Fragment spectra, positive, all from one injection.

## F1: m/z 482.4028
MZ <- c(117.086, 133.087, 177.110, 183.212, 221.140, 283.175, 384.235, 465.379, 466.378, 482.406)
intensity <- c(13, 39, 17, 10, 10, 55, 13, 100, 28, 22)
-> Likely formula C25H52O7 ([M+NH4]+, ion C25H56NO7+). This scan alone may not settle the call. Confidence 0.78. tR 6.6 min.
Possible structures for C25H52O7 [M+NH4]+ (probability): CCCCCCCCCCCCCOCCOCCOCCOCCOCCOCCO 0.27 | CC(C)CCCCCCCCCCOCCOCCOCCOCCOCCOCCO 0.12 | none of these 0.61
Peaks: 183.212 C13H27+ | 283.175 C12H27O7+ (C13H29N lost) | 465.379 C25H53O7+ (NH3 lost) | 482.406 precursor

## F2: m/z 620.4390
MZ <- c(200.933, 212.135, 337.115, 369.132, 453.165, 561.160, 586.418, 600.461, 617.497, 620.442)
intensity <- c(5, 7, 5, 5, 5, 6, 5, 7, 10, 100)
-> Ion formula probably C30H63NNaO10+. Another ion of the same compound would help confirm this. tR 6.8 min.

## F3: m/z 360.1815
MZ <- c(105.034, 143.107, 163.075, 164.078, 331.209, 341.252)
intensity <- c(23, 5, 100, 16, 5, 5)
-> [M+NH4]+ of C20H22O5; probably Di(propylene glycol) dibenzoate, CC(COCC(C)OC(=O)c1ccccc1)OC(=O)c1ccccc1 or a near isomer. Class: Benzene and substituted derivatives. Confidence 0.82. tR 7.6 min.
Possible structures for C20H22O5 [M+NH4]+ (probability): Di(propylene glycol) dibenzoate, CC(COCC(C)OC(=O)c1ccccc1)OC(=O)c1ccccc1 0.34 | 2-(2-benzoyloxypropoxy)propyl benzoate, CC(COC(=O)c1ccccc1)OCC(C)OC(=O)c1ccccc1 0.14 | 2-(1-benzoyloxypropan-2-yloxy)propyl benzoate, CC(COC(=O)c1ccccc1)OC(C)COC(=O)c1ccccc1 0.06 | 3-(3-benzoyloxypropoxy)propyl benzoate, O=C(OCCCOCCCOC(=O)c1ccccc1)c1ccccc1 0.04 | none of these 0.42
Peaks: 105.034 C7H5O+ | 143.107 C8H15O2+ | 163.075 C10H11O2+ (C10H15NO3 lost)

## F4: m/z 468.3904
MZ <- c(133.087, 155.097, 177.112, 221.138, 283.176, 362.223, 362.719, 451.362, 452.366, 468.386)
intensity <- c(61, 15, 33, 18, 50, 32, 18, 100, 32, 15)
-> Likely formula C24H50O7 ([M+NH4]+, ion C24H54NO7+). Confidence 0.75. tR 6.6 min.
Possible structures for C24H50O7 [M+NH4]+ (probability): Hexaethylene glycol monododecyl ether, CCCCCCCCCCCCOCCOCCOCCOCCOCCOCCO 0.48 | none of these 0.52
Peaks: 283.176 C12H27O7+ (C12H27N lost) | 451.362 C24H51O7+ (NH3 lost)

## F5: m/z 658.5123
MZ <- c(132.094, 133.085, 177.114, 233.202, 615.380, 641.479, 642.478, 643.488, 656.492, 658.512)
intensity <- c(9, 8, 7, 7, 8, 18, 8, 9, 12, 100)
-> Composition C33H72NO11+; not identified further. This scan alone may not settle the call. tR 6.5 min.

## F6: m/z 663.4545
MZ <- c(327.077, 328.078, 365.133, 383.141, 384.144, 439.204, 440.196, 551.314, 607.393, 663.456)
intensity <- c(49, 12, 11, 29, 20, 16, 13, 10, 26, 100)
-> Ion formula probably C42H64O4P+. tR 8.8 min.

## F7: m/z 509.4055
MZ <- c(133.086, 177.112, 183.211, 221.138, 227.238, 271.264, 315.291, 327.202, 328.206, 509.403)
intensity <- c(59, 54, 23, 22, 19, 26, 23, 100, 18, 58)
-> Likely formula C27H56O8 ([M+H]+, ion C27H57O8+). This scan alone may not settle the call. Confidence 0.82. tR 6.7 min.
Possible structures for C27H56O8 [M+H]+ (probability): CCCCCCCCCCCCCOCCOCCOCCOCCOCCOCCOCCO 0.22 | CC(C)CCCCCCCCCCOCCOCCOCCOCCOCCOCCOCCO 0.09 | none of these 0.69
Peaks: 183.211 C13H27+ | 271.264 C17H35O2+ | 315.291 C19H39O3+ (C8H18O5 lost) | 327.202 C14H31O8+ (C13H26 lost) | 509.403 precursor

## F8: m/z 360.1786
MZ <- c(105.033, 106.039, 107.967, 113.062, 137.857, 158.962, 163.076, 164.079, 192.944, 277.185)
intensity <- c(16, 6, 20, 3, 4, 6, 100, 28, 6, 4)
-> [M+NH4]+ of C20H22O5; probably Di(propylene glycol) dibenzoate, CC(COCC(C)OC(=O)c1ccccc1)OC(=O)c1ccccc1 or a near isomer. Class: Benzene and substituted derivatives. Confidence 0.75. tR 9.2 min.
Possible structures for C20H22O5 [M+NH4]+ (probability): Di(propylene glycol) dibenzoate, CC(COCC(C)OC(=O)c1ccccc1)OC(=O)c1ccccc1 0.29 | 2-(2-benzoyloxypropoxy)propyl benzoate, CC(COC(=O)c1ccccc1)OCC(C)OC(=O)c1ccccc1 0.14 | 2-(1-benzoyloxypropan-2-yloxy)propyl benzoate, CC(COC(=O)c1ccccc1)OC(C)COC(=O)c1ccccc1 0.05 | 3-(3-benzoyloxypropoxy)propyl benzoate, O=C(OCCCOCCCOC(=O)c1ccccc1)c1ccccc1 0.04 | none of these 0.48
Peaks: 105.033 C7H5O+ | 163.076 C10H11O2+ (C10H15NO3 lost)

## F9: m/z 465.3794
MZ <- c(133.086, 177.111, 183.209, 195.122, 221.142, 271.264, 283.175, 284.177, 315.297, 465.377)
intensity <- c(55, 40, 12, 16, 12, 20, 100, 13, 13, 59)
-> Likely formula C25H52O7 ([M+H]+, ion C25H53O7+). Class: Organooxygen compounds. Confidence 0.90. tR 6.8 min.
Possible structures for C25H52O7 [M+H]+ (probability): CCCCCCCCCCCCCOCCOCCOCCOCCOCCOCCO 0.21 | CC(C)CCCCCCCCCCOCCOCCOCCOCCOCCOCCO 0.12 | none of these 0.67
Peaks: 183.209 C13H27+ | 195.122 C8H19O5+ | 271.264 C17H35O2+ (C8H18O5 lost) | 283.175 C12H27O7+ (C13H26 lost) | 465.377 precursor

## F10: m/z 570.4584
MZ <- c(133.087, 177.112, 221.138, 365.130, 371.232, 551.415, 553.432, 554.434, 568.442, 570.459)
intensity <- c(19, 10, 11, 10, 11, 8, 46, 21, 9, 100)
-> Ion formula probably C29H64NO9+. This scan alone may not settle the call. tR 6.6 min.

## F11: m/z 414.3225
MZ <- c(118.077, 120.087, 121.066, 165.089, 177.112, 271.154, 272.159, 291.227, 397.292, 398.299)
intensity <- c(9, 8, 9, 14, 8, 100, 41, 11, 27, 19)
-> Likely formula C23H40O5 ([M+NH4]+, ion C23H44NO5+). Confidence 0.89. tR 6.5 min.
Possible structures for C23H40O5 [M+NH4]+ (probability): CCCCCCC(C)(C)c1ccc(OCCOCCOCCOCCO)cc1 0.49 | nonoxynol 4, CCCCCCCCCc1ccc(OCCOCCOCCOCCO)cc1 0.11 | none of these 0.40
Peaks: 121.066 C8H9O+ | 165.089 C10H13O2+ | 271.154 C14H23O5+ (C9H21N lost) | 397.292 C23H41O5+ (NH3 lost)

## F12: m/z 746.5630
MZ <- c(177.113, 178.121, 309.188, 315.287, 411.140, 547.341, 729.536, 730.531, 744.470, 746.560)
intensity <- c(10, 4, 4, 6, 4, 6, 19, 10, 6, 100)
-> Ion formula probably C37H80NO13+. Class: Organooxygen compounds. This scan alone may not settle the call. Confidence 0.88. tR 6.6 min.
Peaks: 178.121 C11H16NO+ | 309.188 C14H29O7+ | 315.287 C19H39O3+ | 729.536 C37H77O13+ (NH3 lost) | 730.531 C36H76NO13+ (CH4 lost) | 746.560 precursor

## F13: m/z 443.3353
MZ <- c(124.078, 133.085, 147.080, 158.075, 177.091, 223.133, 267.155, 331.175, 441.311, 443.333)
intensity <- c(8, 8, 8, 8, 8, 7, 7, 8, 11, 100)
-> Ion formula probably C23H48NaO6+. Another ion of the same compound would help confirm this. tR 6.6 min.

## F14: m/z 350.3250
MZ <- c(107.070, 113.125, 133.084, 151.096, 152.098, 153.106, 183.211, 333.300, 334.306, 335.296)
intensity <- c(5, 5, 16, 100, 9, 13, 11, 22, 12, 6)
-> [M+NH4]+ of C19H40O4; a weak lead is 2-[2-(2-tridecoxyethoxy)ethoxy]ethanol, CCCCCCCCCCCCCOCCOCCOCCO or something close to it. Class: Organooxygen compounds. Confidence 0.51. tR 6.9 min.
Possible structures for C19H40O4 [M+NH4]+ (probability): 2-[2-(2-tridecoxyethoxy)ethoxy]ethanol, CCCCCCCCCCCCCOCCOCCOCCO 0.22 | none of these 0.78
Peaks: 107.070 C4H11O3+ | 151.096 C6H15O4+ (C13H29N lost) | 183.211 C13H27+ (C6H17NO4 lost) | 333.300 C19H41O4+ (NH3 lost)

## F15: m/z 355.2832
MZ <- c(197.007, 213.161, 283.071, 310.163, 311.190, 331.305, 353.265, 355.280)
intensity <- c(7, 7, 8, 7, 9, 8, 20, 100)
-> Ion formula probably C21H39O4+. This scan alone may not settle the call. tR 6.6 min.

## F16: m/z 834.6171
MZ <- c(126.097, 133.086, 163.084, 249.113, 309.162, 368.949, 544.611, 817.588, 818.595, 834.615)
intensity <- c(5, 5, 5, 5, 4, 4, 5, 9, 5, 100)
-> Ion formula probably C41H88NO15+. This scan alone may not settle the call. tR 6.6 min.

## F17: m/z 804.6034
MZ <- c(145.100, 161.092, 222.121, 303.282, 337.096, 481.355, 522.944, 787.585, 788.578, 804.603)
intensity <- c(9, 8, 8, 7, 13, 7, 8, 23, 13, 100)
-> Ion formula probably C40H86NO14+. This scan alone may not settle the call. tR 7.2 min.

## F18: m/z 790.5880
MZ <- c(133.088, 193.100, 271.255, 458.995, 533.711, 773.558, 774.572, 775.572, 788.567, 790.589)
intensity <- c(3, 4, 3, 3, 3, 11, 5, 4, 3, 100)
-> Ion formula probably C39H84NO14+. This scan alone may not settle the call. tR 6.6 min.

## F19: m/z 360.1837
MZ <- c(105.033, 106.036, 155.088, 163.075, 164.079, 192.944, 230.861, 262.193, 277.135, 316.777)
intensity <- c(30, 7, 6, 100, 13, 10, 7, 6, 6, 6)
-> [M+NH4]+ of C20H22O5; probably Di(propylene glycol) dibenzoate, CC(COCC(C)OC(=O)c1ccccc1)OC(=O)c1ccccc1 or a near isomer. Class: Benzene and substituted derivatives. Confidence 0.80. tR 9.2 min.
Possible structures for C20H22O5 [M+NH4]+ (probability): Di(propylene glycol) dibenzoate, CC(COCC(C)OC(=O)c1ccccc1)OC(=O)c1ccccc1 0.33 | 2-(2-benzoyloxypropoxy)propyl benzoate, CC(COC(=O)c1ccccc1)OCC(C)OC(=O)c1ccccc1 0.14 | 2-(1-benzoyloxypropan-2-yloxy)propyl benzoate, CC(COC(=O)c1ccccc1)OC(C)COC(=O)c1ccccc1 0.06 | 3-(3-benzoyloxypropoxy)propyl benzoate, O=C(OCCCOCCCOC(=O)c1ccccc1)c1ccccc1 0.04 | none of these 0.43
Peaks: 105.033 C7H5O+ | 163.075 C10H11O2+ (C10H15NO3 lost)

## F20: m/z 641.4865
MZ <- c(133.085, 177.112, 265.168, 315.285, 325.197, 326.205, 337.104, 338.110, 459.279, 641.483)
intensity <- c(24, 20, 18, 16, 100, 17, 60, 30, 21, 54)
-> Ion formula probably C33H69O11+. This scan alone may not settle the call. Confidence 0.73. tR 6.7 min.
Possible structures for C33H68O11 [M+H]+ (probability): C13-Alcohol-10-ethoxylate, CCCCCCCCCCCCCOCCOCCOCCOCCOCCOCCOCCOCCOCCOCCO 0.14 | CC(C)CCCCCCCCCCOCCOCCOCCOCCOCCOCCOCCOCCOCCOCCO 0.05 | none of these 0.81
Peaks: 133.085 C6H13O3+ | 177.112 C8H17O4+ | 315.285 C19H39O3+ | 459.279 C20H43O11+ (C13H26 lost) | 641.483 precursor

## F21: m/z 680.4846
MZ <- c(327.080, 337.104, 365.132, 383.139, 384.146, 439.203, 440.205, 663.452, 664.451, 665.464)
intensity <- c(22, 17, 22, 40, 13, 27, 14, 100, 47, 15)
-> Ion formula probably C42H67NO4P+. Confidence 0.84. tR 8.8 min.
Peaks: 383.139 C22H24O4P+ | 439.203 C26H32O4P+ | 663.452 C42H64O4P+ (NH3 lost) | 664.451 C41H63NO4P+ (CH4 lost)

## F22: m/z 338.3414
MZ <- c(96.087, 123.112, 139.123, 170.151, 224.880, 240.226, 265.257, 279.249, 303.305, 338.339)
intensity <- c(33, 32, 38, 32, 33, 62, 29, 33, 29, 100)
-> Ion formula probably C22H44NO+. This scan alone may not settle the call. tR 8.4 min.

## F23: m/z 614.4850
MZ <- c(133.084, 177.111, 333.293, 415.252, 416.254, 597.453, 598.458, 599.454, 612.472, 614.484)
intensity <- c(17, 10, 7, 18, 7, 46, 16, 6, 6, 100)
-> Composition C31H68NO10+; not identified further. This scan alone may not settle the call. tR 6.5 min.

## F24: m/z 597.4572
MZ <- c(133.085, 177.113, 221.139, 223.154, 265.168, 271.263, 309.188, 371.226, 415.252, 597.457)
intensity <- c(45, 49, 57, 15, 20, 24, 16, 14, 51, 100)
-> Likely formula C31H64O10 ([M+H]+, ion C31H65O10+). tR 6.7 min.

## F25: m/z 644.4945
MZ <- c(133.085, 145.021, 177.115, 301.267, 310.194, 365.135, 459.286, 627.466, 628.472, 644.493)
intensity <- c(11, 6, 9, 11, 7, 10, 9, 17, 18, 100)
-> Ion formula probably C32H70NO11+. This scan alone may not settle the call. tR 6.6 min.

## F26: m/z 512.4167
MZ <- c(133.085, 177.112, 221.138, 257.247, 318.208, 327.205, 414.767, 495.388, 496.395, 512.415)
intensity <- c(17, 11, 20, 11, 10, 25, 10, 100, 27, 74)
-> Likely formula C26H54O8 ([M+NH4]+, ion C26H58NO8+). Class: Organooxygen compounds. Confidence 0.90. tR 6.6 min.
Possible structures for C26H54O8 [M+NH4]+ (probability): Dodecylheptaglycol, CCCCCCCCCCCCOCCOCCOCCOCCOCCOCCOCCO 0.42 | none of these 0.58
Peaks: 133.085 C6H13O3+ | 177.112 C8H17O4+ | 221.138 C10H21O5+ | 257.247 C16H33O2+ | 495.388 C26H55O8+ (NH3 lost) | 512.415 precursor

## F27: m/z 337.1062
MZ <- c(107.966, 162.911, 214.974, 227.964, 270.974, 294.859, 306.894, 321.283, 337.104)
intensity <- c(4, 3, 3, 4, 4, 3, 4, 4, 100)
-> Composition C18H18NaO5+; not identified further. Another ion of the same compound would help confirm this. tR 8.6 min.

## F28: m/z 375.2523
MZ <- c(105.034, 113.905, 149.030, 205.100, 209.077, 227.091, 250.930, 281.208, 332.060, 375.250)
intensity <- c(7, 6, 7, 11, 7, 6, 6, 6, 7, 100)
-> Ion formula probably C23H35O4+. This scan alone may not settle the call. tR 6.4 min.

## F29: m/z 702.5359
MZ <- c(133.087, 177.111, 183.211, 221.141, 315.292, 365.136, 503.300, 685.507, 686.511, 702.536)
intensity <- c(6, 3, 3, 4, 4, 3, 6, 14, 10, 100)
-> Ion formula probably C35H76NO12+. This scan alone may not settle the call. tR 6.8 min.

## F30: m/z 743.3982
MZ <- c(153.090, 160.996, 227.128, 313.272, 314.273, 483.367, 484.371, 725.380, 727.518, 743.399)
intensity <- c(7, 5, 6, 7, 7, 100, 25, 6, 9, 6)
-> A weak lead: PI 25:1;O2, C34H63O15P, [M+H]+. Confidence 0.52. tR 6.5 min.
Peaks: 153.090 C9H13O2+ | 227.128 C12H19O4+ | 313.272 C19H37O3+ | 725.380 C34H62O14P+ (H2O lost) | 743.399 precursor

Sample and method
Source: Homo sapiens
MS platform: maXis
Run details: material: skin swab
Data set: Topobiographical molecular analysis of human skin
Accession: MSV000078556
